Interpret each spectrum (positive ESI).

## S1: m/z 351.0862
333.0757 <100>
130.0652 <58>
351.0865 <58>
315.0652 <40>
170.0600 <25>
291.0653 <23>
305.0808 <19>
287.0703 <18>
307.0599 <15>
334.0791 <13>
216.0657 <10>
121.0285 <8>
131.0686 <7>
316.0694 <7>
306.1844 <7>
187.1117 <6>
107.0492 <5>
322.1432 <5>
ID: Likely formula C20H14O6 ([M+H]+, ion C20H15O6+). This scan alone may not settle the call. Elutes at 4.4 min.
Ranked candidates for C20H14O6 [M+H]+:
- 13% Stemphyltoxin II, O=C1CCC2(O)c3c(ccc(O)c31)-c1ccc(O)c3c1C2C1OC1C3=O
- 10% Alteichin, O=C1CC(O)C2c3c(ccc(O)c31)-c1ccc(O)c3c1C2(O)C=CC3=O
- 5% O=C1CCc2c3c4c(c(O)ccc4c4ccc(O)c1c24)C(=O)C(O)C3O
- 72% none of these
Assigned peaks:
- 107.0492 C7H7O+
- 121.0285 C7H5O2+
- 287.0703 C19H11O3+
- 291.0653 C18H11O4+
- 305.0808 C19H13O4+
- 307.0599 C18H11O5+
- 315.0652 C20H11O4+
- 333.0757 C20H13O5+
- 351.0865 precursor

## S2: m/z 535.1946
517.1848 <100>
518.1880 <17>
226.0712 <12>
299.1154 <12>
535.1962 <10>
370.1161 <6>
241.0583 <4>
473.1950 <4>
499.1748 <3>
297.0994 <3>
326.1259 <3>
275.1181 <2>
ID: Best ion formula, uncertain: C29H28N4NaO5+. Elutes at 4.4 min.
Assigned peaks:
- 226.0712 C10H12NO5+
- 299.1154 C18H16N2NaO+
- 370.1161 C20H17N3NaO3+
- 517.1848 C29H26N4NaO4+
- 535.1962 precursor

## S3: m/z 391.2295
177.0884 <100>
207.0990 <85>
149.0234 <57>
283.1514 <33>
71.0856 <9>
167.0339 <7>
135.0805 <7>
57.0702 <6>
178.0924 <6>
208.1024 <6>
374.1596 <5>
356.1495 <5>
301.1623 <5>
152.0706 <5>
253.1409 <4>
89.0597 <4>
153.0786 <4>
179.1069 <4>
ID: [M+H]+ of C15H30N6O6, probably Hexa(methoxymethyl)melamine, COCN(COC)c1nc(N(COC)COC)nc(N(COC)COC)n1. Elutes at 4.5 min.
Ranked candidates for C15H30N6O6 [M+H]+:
- 76% Hexa(methoxymethyl)melamine, COCN(COC)c1nc(N(COC)COC)nc(N(COC)COC)n1
- 24% none of these
Assigned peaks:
- 57.0702 C4H9+
- 71.0856 C5H11+
- 89.0597 C4H9O2+
- 135.0805 C9H11O+
- 149.0234 C8H5O3+
- 152.0706 C8H10NO2+
- 167.0339 C8H7O4+
- 177.0884 C7H9N6+
- 207.0990 C8H11N6O+
- 301.1623 C11H21N6O4+

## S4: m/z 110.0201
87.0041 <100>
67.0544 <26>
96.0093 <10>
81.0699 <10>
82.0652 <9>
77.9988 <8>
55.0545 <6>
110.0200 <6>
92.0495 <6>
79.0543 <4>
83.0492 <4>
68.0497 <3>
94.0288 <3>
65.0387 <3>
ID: No confident formula. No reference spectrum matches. Elutes at 4.5 min.

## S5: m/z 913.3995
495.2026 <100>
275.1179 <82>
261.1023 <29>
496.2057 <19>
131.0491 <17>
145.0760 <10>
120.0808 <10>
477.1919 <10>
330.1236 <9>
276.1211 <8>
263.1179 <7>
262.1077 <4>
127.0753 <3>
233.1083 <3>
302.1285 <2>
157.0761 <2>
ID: Low-mass fragments fit 145.0760 C9H9N2+, 120.0808 C8H10N+. No confident formula. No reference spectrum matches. Elutes at 4.5 min.

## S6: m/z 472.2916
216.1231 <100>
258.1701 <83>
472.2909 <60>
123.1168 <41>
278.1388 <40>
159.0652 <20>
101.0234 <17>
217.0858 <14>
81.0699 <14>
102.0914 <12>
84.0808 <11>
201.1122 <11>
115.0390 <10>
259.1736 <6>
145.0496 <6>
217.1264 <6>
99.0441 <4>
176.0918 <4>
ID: Best ion formula, uncertain: C24H42NO8+. This scan alone may not settle the call. Elutes at 4.5 min.
Assigned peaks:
- 81.0699 C6H9+
- 84.0808 C5H10N+
- 99.0441 C5H7O2+
- 101.0234 C4H5O3+
- 102.0914 C5H12NO+
- 115.0390 C5H7O3+
- 123.1168 C9H15+
- 145.0496 C6H9O4+
- 159.0652 C7H11O4+
- 176.0918 C7H14NO4+
- 201.1122 C10H17O4+
- 216.1231 C10H18NO4+
- 217.0858 C13H13O3+
- 258.1701 C13H24NO4+
- 472.2909 precursor

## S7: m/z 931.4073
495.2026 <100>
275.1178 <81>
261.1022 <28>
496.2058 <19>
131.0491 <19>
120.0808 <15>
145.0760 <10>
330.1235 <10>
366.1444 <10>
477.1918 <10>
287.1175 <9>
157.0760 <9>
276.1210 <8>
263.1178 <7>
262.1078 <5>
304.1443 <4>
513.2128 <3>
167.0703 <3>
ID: Low-mass fragments fit 157.0760 C10H9N2+, 145.0760 C9H9N2+, 120.0808 C8H10N+. No confident formula. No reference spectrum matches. Elutes at 4.5 min.

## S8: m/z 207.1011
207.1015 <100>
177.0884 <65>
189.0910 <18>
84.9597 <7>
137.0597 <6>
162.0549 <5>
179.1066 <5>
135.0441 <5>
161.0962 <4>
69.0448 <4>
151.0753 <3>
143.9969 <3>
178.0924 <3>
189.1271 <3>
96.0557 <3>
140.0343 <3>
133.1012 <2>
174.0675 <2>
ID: Composition C12H15O3+; not identified further. Elutes at 4.4 min.

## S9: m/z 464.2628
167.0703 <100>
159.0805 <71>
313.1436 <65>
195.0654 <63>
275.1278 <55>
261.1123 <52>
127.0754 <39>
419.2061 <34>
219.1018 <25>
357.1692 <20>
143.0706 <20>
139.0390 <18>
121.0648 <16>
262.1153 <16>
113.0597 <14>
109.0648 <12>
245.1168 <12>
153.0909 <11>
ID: Losses from the precursor: C2H7N to 419.2061. Low-mass fragments fit 143.0706 C7H11O3+, 139.0390 C7H7O3+, 127.0754 C7H11O2+, 121.0648 C8H9O+, 113.0597 C6H9O2+, 109.0648 C7H9O+. No confident formula. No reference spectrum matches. Elutes at 4.5 min.

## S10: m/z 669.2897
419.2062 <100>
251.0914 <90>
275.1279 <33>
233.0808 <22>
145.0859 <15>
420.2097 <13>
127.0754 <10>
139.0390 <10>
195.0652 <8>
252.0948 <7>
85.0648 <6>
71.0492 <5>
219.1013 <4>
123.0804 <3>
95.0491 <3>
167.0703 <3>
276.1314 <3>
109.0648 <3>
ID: Best ion formula, uncertain: C36H45O12+. Elutes at 4.7 min.
Assigned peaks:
- 71.0492 C4H7O+
- 85.0648 C5H9O+
- 127.0754 C7H11O2+
- 139.0390 C7H7O3+
- 145.0859 C7H13O3+
- 195.0652 C10H11O4+
- 219.1013 C13H15O3+
- 233.0808 C13H13O4+
- 251.0914 C13H15O5+
- 275.1279 C16H19O4+
- 419.2062 C23H31O7+

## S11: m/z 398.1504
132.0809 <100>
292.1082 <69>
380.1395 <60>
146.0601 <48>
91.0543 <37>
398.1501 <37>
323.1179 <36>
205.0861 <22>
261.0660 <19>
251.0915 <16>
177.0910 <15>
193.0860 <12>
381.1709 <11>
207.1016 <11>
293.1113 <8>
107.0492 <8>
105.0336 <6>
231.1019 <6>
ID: [M+H]+ of C24H19N3O3, probably benzomalvin E, CN1C(=O)c2ccccc2-n2c(nc3ccccc3c2=O)C1C(O)c1ccccc1. Elutes at 4.6 min.
Ranked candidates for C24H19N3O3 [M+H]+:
- 71% benzomalvin E, CN1C(=O)c2ccccc2-n2c(nc3ccccc3c2=O)C1C(O)c1ccccc1
- 29% none of these
Assigned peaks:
- 91.0543 C7H7+ benzyl/tropylium
- 105.0336 C7H5O+ benzoyl
- 107.0492 C7H7O+
- 132.0809 C9H10N+
- 146.0601 C9H8NO+
- 177.0910 C11H13O2+
- 193.0860 C11H13O3+
- 205.0861 C12H13O3+
- 231.1019 C14H15O3+
- 261.0660 C16H9N2O2+
- 292.1082 C17H14N3O2+
- 323.1179 C22H15N2O+
- 380.1395 C24H18N3O2+
- 398.1501 precursor

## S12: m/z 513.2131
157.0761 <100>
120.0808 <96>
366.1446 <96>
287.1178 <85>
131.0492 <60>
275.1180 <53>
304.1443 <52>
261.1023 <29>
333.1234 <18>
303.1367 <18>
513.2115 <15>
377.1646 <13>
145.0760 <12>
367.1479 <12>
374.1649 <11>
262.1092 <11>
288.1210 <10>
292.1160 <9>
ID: Likely formula C29H28N4O5 ([M+H]+, ion C29H29N4O5+). Class: Carboxylic acids and derivatives. Elutes at 4.4 min.
Assigned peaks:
- 120.0808 C8H10N+
- 131.0492 C9H7O+
- 145.0760 C9H9N2+
- 157.0761 C10H9N2+
- 261.1023 C17H13N2O+
- 262.1092 C17H14N2O+•
- 275.1180 C18H15N2O+
- 287.1178 C19H15N2O+
- 303.1367 C19H17N3O+•
- 304.1443 C19H18N3O+
- 333.1234 C20H17N2O3+
- 366.1446 C20H20N3O4+
- 374.1649 C26H20N3+
- 377.1646 C26H21N2O+
- 513.2115 precursor

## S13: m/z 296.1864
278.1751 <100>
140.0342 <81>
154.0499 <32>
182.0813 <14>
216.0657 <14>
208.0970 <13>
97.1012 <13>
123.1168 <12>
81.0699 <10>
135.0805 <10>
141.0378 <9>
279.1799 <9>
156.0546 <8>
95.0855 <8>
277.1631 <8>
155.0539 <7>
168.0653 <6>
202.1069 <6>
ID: [M+H]+ of C16H25NO4; a weak lead is Akanthomycin, CC1CC(C)C(c2c(O)ccn(O)c2=O)C(C)C(C)(O)C1 or something close to it. Elutes at 4.4 min.
Ranked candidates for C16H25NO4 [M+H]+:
- 25% Akanthomycin, CC1CC(C)C(c2c(O)ccn(O)c2=O)C(C)C(C)(O)C1
- 6% penicillenol C1, CC=CCCCC(C)C(O)=C1C(=O)C(C(C)O)N(C)C1=O
- 69% none of these
Assigned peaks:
- 81.0699 C6H9+
- 95.0855 C7H11+
- 97.1012 C7H13+
- 123.1168 C9H15+
- 135.0805 C9H11O+
- 140.0342 C6H6NO3+
- 154.0499 C7H8NO3+
- 168.0653 C8H10NO3+
- 182.0813 C9H12NO3+
- 202.1069 C9H16NO4+
- 208.0970 C11H14NO3+
- 278.1751 C16H24NO3+

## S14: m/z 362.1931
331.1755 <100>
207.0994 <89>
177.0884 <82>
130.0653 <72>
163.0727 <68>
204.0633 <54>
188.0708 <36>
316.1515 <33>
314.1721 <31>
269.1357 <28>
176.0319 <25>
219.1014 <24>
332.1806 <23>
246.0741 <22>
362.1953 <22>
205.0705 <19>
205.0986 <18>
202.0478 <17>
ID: Likely formula C18H29NO5 ([M+Na]+, ion C18H29NNaO5+). Elutes at 4.5 min.
Assigned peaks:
- 130.0653 C9H8N+
- 163.0727 C8H12NaO2+
- 176.0319 C7H7NNaO3+
- 177.0884 C9H14NaO2+
- 188.0708 C11H10NO2+
- 202.0478 C9H9NNaO3+
- 204.0633 C9H11NNaO3+
- 205.0705 C9H12NNaO3+•
- 207.0994 C10H16NaO3+
- 219.1014 C13H15O3+
- 246.0741 C11H13NNaO4+
- 269.1357 C12H22NaO5+
- 314.1721 C17H25NNaO3+
- 316.1515 C16H23NNaO4+
- 331.1755 C17H26NNaO4+•
- 362.1953 precursor

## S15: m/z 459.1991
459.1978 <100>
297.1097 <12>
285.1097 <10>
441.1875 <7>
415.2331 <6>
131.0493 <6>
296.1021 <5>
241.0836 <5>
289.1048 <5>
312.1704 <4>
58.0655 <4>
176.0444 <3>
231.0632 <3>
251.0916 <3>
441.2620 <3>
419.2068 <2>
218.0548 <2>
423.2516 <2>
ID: Tentatively Citreoviridin I, COc1cc(=O)oc(C=CC=CC=CC(C)(O)C(O)C2(C)OC(C)C(C)(O)C2O)c1C (C23H32O8, [M+Na]+). Elutes at 4.6 min.
Ranked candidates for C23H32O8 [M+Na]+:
- 58% Citreoviridin I, COc1cc(=O)oc(C=CC=CC=CC(C)(O)C(O)C2(C)OC(C)C(C)(O)C2O)c1C
- 7% CCC1OC2(C)C(O)C(CC(O)C=CC=Cc3oc(=O)cc(OC)c3C)OC1(C)C2O
- 4% 10,11-dihydroxy-citreoviridin, COc1cc(=O)oc(C=CC=CC(O)C(O)C(C)=CC2(C)OC(C)C(C)(O)C2O)c1C
- 31% none of these
Assigned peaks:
- 131.0493 C9H7O+
- 176.0444 C8H9NaO3+•
- 218.0548 C10H11NaO4+•
- 231.0632 C11H12NaO4+
- 241.0836 C13H14NaO3+
- 251.0916 C13H15O5+
- 285.1097 C15H18NaO4+
- 289.1048 C14H18NaO5+
- 296.1021 C16H17NaO4+•
- 297.1097 C16H18NaO4+
- 312.1704 C18H25NaO3+•
- 419.2068 C23H31O7+
- 441.1875 C23H30NaO7+
- 459.1978 precursor

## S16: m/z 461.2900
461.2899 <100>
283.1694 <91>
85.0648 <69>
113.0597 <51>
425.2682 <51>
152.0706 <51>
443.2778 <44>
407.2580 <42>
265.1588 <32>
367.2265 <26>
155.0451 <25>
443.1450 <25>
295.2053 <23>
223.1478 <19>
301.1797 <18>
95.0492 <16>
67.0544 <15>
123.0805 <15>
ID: Likely formula C27H40O6 ([M+H]+, ion C27H41O6+). Elutes at 4.4 min.
Assigned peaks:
- 67.0544 C5H7+
- 85.0648 C5H9O+
- 95.0492 C6H7O+
- 113.0597 C6H9O2+
- 123.0805 C8H11O+
- 223.1478 C17H19+
- 283.1694 C19H23O2+
- 295.2053 C21H27O+
- 301.1797 C19H25O3+
- 367.2265 C24H31O3+
- 407.2580 C27H35O3+
- 425.2682 C27H37O4+
- 443.2778 C27H39O5+
- 461.2899 precursor

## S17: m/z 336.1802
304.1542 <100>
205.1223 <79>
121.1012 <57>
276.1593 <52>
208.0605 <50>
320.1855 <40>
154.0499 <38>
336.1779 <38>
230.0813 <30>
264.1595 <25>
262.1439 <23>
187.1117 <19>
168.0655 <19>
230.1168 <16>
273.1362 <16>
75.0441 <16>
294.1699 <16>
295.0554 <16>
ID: Best ion formula, uncertain: C18H26NO5+. Elutes at 4.7 min.
Assigned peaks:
- 75.0441 C3H7O2+
- 121.1012 C9H13+
- 154.0499 C7H8NO3+
- 168.0655 C8H10NO3+
- 187.1117 C13H15O+
- 205.1223 C13H17O2+
- 208.0605 C10H10NO4+
- 230.1168 C14H16NO2+
- 262.1439 C15H20NO3+
- 264.1595 C15H22NO3+
- 273.1362 C16H19NO3+•
- 276.1593 C16H22NO3+
- 294.1699 C16H24NO4+
- 304.1542 C17H22NO4+
- 336.1779 precursor

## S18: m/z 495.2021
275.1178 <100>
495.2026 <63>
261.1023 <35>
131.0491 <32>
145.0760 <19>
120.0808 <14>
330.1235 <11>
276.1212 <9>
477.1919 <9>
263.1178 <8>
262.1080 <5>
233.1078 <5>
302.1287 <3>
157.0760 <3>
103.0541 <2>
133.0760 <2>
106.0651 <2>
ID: Likely formula C29H26N4O4 ([M+H]+, ion C29H27N4O4+). Elutes at 4.6 min.
Assigned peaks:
- 120.0808 C8H10N+
- 131.0491 C9H7O+
- 145.0760 C9H9N2+
- 233.1078 C16H13N2+
- 261.1023 C17H13N2O+
- 263.1178 C17H15N2O+
- 275.1178 C18H15N2O+
- 330.1235 C20H16N3O2+
- 477.1919 C29H25N4O3+
- 495.2026 precursor

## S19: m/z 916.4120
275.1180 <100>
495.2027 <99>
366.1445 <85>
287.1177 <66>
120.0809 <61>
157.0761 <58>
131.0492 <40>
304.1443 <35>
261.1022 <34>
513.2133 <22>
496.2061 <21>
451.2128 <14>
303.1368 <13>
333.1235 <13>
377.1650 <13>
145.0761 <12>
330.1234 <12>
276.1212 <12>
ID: Low-mass fragments fit 157.0761 C10H9N2+, 145.0761 C9H9N2+, 120.0809 C8H10N+. No confident formula. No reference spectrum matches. Elutes at 4.4 min.

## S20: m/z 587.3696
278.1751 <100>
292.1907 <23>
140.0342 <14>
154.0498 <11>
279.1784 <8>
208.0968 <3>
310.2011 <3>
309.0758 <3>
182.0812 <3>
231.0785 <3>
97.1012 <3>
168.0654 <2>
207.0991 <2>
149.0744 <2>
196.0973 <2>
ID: Best ion formula, uncertain: C33H51N2O7+. Elutes at 4.4 min.
Assigned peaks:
- 140.0342 C6H6NO3+
- 154.0498 C7H8NO3+
- 278.1751 C16H24NO3+
- 292.1907 C17H26NO3+

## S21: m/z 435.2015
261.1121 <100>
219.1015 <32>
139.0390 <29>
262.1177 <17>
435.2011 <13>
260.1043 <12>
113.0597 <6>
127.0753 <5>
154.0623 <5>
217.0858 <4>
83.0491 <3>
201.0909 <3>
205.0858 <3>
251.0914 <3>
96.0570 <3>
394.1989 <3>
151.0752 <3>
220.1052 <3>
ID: Likely formula C23H30O8 ([M+H]+, ion C23H31O8+). Elutes at 4.7 min.
Ranked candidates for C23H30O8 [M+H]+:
- 34% Aurovertin F, COc1cc(=O)oc(C=CC=CC=CC2OC3(C)C(C(C)O)OC(C)(C2O)C3O)c1C
- 8% Citreoviridin H, COc1cc(=O)oc(C=CC=CC=CC(C)(O)C(=O)C2(C)OC(C)C(C)(O)C2O)c1C
- 58% none of these
Assigned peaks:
- 113.0597 C6H9O2+
- 127.0753 C7H11O2+
- 139.0390 C7H7O3+
- 219.1015 C13H15O3+
- 260.1043 C15H16O4+•
- 261.1121 C15H17O4+
- 435.2011 precursor

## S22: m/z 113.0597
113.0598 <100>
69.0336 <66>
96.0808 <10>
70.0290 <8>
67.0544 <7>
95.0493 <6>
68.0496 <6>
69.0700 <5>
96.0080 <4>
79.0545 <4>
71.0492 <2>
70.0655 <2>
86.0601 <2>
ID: Tentatively (Hydroxyethyl)methacrylate, C=C(C)C(=O)OCCO (C6H10O3, [M+H-H2O]+). Elutes at 4.5 min.
Ranked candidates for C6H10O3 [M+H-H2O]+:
- 66% (Hydroxyethyl)methacrylate, C=C(C)C(=O)OCCO
- 34% none of these
Assigned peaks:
- 67.0544 C5H7+
- 69.0336 C4H5O+
- 69.0700 C5H9+
- 95.0493 C6H7O+
- 113.0598 precursor

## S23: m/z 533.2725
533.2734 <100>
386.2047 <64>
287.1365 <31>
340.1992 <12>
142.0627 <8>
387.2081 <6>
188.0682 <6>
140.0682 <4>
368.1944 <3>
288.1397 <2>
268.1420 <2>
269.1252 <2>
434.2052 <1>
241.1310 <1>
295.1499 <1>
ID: [M+Na]+ of C28H38N4O5; probably Bilaid A, CC(C)C(NC(=O)C(N)Cc1ccccc1)C(=O)NC(C(=O)NC(Cc1ccccc1)C(=O)O)C(C)C or a near isomer. Elutes at 4.6 min.
Ranked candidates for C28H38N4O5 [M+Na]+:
- 71% Bilaid A, CC(C)C(NC(=O)C(N)Cc1ccccc1)C(=O)NC(C(=O)NC(Cc1ccccc1)C(=O)O)C(C)C
- 29% none of these
Assigned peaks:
- 140.0682 C5H11NNaO2+
- 142.0627 C8H9NNa+
- 188.0682 C9H11NNaO2+
- 287.1365 C14H20N2NaO3+
- 340.1992 C18H27N3NaO2+
- 368.1944 C19H27N3NaO3+
- 386.2047 C19H29N3NaO4+
- 533.2734 precursor

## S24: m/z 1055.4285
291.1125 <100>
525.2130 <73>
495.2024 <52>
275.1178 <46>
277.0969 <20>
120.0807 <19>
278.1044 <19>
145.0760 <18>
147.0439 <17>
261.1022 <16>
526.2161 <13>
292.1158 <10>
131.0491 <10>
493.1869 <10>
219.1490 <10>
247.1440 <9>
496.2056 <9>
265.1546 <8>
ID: Low-mass fragments fit 145.0760 C9H9N2+, 120.0807 C8H10N+. No confident formula. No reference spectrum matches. Elutes at 4.6 min.

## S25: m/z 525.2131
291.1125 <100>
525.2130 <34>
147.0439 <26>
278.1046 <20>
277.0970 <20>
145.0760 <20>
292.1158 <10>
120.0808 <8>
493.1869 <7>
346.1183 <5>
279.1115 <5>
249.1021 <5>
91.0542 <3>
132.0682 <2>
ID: Likely formula C30H28N4O5 ([M+H]+, ion C30H29N4O5+). Elutes at 4.6 min.
Assigned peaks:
- 120.0808 C8H10N+
- 145.0760 C9H9N2+
- 147.0439 C9H7O2+
- 249.1021 C16H13N2O+
- 277.0970 C17H13N2O2+
- 278.1046 C17H14N2O2+•
- 291.1125 C18H15N2O2+
- 346.1183 C20H16N3O3+
- 493.1869 C29H25N4O4+
- 525.2130 precursor

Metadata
Source given for the study: Alternaria
Mass spectrometer: Q Exactive
Preparation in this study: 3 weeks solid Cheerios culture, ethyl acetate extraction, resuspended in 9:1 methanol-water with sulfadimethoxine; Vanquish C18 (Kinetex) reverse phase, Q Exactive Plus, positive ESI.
Time: 3 weeks
Method: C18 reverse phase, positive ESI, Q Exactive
Extract: ethyl acetate
Material: fungal culture extract
Project: Chemical and Genetic Fungal Diversity
